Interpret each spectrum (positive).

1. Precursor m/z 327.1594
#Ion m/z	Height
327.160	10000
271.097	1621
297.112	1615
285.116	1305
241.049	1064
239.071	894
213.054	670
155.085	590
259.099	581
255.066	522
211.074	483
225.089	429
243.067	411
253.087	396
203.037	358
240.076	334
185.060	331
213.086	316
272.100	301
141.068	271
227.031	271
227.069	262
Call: Ion formula C20H23O4+; adduct and structure open. This scan alone may not settle the call. Eluted at 583 s.

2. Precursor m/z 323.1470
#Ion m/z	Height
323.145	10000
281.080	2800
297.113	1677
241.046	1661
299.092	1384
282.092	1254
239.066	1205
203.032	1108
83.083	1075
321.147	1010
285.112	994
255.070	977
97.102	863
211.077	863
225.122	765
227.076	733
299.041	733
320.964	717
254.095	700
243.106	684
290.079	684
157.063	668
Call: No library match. No formula scored well. Eluted at 584 s.

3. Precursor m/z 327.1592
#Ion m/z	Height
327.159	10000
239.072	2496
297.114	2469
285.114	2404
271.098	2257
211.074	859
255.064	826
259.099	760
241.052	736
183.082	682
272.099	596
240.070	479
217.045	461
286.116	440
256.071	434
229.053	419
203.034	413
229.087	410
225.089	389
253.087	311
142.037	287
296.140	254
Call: Ion formula C20H23O4+; adduct and structure open. This scan alone may not settle the call. Eluted at 585 s.

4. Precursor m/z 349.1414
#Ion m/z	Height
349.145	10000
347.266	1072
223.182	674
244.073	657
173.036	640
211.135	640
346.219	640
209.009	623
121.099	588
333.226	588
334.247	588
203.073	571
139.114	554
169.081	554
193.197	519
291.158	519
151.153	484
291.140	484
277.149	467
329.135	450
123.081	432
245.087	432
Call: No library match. No formula scored well. Mass differences fit HF to 329.135. Small ions: 123.081 C8H11O+. Eluted at 586 s.

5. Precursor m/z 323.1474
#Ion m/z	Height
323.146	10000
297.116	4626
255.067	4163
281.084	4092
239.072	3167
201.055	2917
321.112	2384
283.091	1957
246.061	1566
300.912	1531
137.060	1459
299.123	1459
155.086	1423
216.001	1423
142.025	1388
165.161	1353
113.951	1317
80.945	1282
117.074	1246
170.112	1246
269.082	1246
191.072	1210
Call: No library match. No formula scored well. Small ions: 137.060 C8H9O2+. Eluted at 586 s.

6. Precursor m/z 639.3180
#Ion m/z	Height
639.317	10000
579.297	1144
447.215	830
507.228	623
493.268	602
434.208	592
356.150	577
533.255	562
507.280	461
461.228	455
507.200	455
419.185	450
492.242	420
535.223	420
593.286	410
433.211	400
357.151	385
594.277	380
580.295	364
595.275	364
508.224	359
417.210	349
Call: Ion C37H43N4O6+, likely [M+H]+ of C37H42N4O6; structure open. Likely class: Tetrapyrroles and derivatives. (p = 0.75). Eluted at 587 s.
Peak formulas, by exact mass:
- 639.317 precursor
- 579.297 C35H39N4O4+
- 535.223 C33H31N2O5+
- 533.255 C33H33N4O3+
- 507.228 C32H31N2O4+
- 492.242 C35H30N3+
- 447.215 C26H29N3O4+•
- 434.208 C25H28N3O4+
- 433.211 C26H29N2O4+
- 419.185 C26H27O5+
- 357.151 C27H19N+•
- 356.150 C20H22NO5+
Candidates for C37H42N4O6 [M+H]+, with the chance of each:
- C=CC1=C(C)c2cc3[nH]c(c(CC(=O)OC)c4nc(cc5[nH]c(cc1n2)c(C)c5CC)C(C)=C4C(=O)OC)C(CCC(=O)OC)C3C: 0.21
- C=Cc1c(C)c2cc3nc(c(CC(=O)OC)c4nc(cc5[nH]c(cc1[nH]2)c(C)c5CC)C(C)=C4C(=O)OC)C(CCC(=O)OC)C3C: 0.21
- C=Cc1c(C)c2cc3nc(c(CC(=O)OC)c4[nH]c(cc5nc(cc1[nH]2)C(C)=C5CC)c(C)c4C(=O)OC)C(CCC(=O)OC)C3C: 0.05
- C=CC1=C(C)c2cc3nc(c(CC(=O)OC)c4[nH]c(cc5[nH]c(cc1n2)c(C)c5CC)c(C)c4C(=O)OC)C(CCC(=O)OC)C3C: 0.03
- something else: 0.50

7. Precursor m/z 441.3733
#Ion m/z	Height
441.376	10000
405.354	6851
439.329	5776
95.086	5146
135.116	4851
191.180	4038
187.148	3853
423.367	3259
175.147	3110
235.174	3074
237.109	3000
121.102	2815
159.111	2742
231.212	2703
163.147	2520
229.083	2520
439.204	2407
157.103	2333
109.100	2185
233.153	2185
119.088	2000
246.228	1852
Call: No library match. No formula scored well. Small ions: 95.086 C7H11+. Eluted at 587 s.

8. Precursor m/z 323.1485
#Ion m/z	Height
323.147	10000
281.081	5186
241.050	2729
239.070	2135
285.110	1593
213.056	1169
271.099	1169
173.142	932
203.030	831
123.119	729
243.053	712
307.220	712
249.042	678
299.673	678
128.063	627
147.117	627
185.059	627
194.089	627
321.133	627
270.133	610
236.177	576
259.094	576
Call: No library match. No formula scored well. Mass differences fit C6H8O6 to 147.117. Small ions: 147.117 C11H15+. Eluted at 593 s.

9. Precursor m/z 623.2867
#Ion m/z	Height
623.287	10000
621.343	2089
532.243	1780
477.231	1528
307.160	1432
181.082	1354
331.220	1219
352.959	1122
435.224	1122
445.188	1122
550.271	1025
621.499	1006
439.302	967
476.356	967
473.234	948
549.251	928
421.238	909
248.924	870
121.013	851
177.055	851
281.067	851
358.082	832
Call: Tentative composition C36H39N4O6+. This scan alone may not settle the call. (p = 0.80). Eluted at 596 s.
Peak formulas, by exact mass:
- 623.287 precursor
- 532.243 C30H34N3O6+
- 477.231 C35H29N2+
- 473.234 C31H29N4O+
- 435.224 C21H31N4O6+
- 358.082 C20H12N3O4+
- 307.160 C11H23N4O6+
- 281.067 C14H9N4O3+
- 181.082 C5H13N2O5+
- 177.055 C10H9O3+
- 121.013 C3H5O5+

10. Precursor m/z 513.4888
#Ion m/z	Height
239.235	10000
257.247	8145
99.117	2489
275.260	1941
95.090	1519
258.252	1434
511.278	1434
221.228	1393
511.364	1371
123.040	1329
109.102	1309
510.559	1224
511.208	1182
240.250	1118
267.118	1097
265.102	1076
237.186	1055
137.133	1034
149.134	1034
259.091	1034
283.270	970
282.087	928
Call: Tentative composition C32H65O4+. This scan alone may not settle the call. Eluted at 598 s.

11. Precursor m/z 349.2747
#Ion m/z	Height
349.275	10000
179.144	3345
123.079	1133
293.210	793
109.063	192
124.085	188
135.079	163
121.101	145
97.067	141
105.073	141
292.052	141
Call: Ion formula C22H37O3+; adduct and structure open. This scan alone may not settle the call. Eluted at 600 s.

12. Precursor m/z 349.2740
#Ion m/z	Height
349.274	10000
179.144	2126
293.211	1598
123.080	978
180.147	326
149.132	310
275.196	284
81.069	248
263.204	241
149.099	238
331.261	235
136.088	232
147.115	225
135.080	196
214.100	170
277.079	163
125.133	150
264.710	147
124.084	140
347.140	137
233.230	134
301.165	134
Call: Ion C22H37O3+, likely [M+H]+ of C22H36O3; structure open. (p = 0.78). Eluted at 601 s.
Peak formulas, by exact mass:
- 349.274 precursor
- 293.211 C18H29O3+
- 179.144 C12H19O+
- 149.132 C11H17+
- 136.088 C9H12O+•
- 135.080 C9H11O+
- 125.133 C9H17+
- 123.080 C8H11O+
- 81.069 C6H9+
Candidates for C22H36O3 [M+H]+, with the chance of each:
- CCCC=Cc1oc(CCCCCCCCCCC(=O)O)c(C)c1C: 0.20
- 12,15-Epoxy-13,14-dimethyleicosa-10,12,14-trienoic acid, CCCCCc1oc(C=CCCCCCCCCC(=O)O)c(C)c1C: 0.20
- something else: 0.60

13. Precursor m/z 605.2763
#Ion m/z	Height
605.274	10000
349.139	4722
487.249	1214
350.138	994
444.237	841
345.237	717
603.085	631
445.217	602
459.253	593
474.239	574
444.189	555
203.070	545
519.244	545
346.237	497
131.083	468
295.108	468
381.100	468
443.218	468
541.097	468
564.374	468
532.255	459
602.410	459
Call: Tentative composition C36H37N4O5+. This ion alone may not settle the call. Eluted at 601 s.

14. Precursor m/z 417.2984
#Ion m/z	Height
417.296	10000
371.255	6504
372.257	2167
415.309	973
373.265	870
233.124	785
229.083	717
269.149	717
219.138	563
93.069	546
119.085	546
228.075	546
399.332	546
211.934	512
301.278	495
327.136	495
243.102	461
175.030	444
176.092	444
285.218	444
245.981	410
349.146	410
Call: Tentative composition C24H42NaO4+. This scan alone may not settle the call. (p = 0.84). Eluted at 601 s.
Peak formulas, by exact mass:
- 417.296 precursor
- 371.255 C22H36NaO3+
- 285.218 C18H30NaO+
- 219.138 C14H19O2+
- 119.085 C9H11+
- 93.069 C7H9+

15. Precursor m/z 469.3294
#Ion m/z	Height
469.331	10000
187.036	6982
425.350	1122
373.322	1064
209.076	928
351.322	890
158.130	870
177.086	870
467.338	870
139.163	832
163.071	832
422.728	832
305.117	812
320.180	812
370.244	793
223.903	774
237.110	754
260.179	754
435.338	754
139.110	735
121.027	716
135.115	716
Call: Tentative composition C30H45O4+. This scan alone may not settle the call. Eluted at 601 s.

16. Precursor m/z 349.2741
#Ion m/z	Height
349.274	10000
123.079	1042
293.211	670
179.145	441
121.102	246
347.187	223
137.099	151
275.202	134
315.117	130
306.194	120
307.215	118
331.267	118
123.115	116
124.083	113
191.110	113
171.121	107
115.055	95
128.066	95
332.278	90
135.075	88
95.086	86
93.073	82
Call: Ion formula C22H37O3+; adduct and structure open. Eluted at 602 s.

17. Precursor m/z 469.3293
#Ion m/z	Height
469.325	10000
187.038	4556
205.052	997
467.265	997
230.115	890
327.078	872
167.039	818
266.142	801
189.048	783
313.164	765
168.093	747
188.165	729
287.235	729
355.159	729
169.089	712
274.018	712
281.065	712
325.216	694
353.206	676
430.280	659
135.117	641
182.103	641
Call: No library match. No formula scored well. Small ions: 135.117 C10H15+. Eluted at 602 s.

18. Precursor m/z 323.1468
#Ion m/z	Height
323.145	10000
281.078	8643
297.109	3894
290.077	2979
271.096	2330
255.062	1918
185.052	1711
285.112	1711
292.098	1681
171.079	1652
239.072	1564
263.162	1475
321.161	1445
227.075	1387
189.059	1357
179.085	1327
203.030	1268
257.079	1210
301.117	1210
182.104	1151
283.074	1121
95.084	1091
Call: Tentative composition C15H24NaO6+. The call may need more than this one scan. Much of the strong signal is not assigned to this ion. Eluted at 602 s.

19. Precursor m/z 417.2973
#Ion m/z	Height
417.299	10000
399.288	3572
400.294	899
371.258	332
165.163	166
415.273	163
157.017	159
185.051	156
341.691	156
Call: Tentative composition C24H42NaO4+. This scan alone may not settle the call. Eluted at 603 s.

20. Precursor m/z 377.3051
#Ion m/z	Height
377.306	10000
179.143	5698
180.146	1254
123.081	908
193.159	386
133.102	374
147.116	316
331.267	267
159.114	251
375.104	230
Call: Ion formula C24H41O3+; adduct and structure open. This scan alone may not settle the call. (p = 0.97). Eluted at 603 s.
Peak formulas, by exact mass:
- 377.306 precursor
- 193.159 C13H21O+
- 179.143 C12H19O+
- 123.081 C8H11O+

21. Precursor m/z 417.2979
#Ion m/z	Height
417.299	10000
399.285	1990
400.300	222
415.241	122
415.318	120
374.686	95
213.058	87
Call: Tentative composition C24H42NaO4+. Eluted at 604 s.

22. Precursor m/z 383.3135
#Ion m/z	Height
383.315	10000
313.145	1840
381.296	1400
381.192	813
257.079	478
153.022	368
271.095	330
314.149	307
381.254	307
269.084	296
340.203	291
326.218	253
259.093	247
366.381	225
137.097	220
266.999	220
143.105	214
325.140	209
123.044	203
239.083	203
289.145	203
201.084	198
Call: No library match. No formula scored well. Small ions: 123.044 C7H7O2+. Eluted at 606 s.

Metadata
Organism or sample type: Citrus sinensis
MS platform: maXis 4G
Study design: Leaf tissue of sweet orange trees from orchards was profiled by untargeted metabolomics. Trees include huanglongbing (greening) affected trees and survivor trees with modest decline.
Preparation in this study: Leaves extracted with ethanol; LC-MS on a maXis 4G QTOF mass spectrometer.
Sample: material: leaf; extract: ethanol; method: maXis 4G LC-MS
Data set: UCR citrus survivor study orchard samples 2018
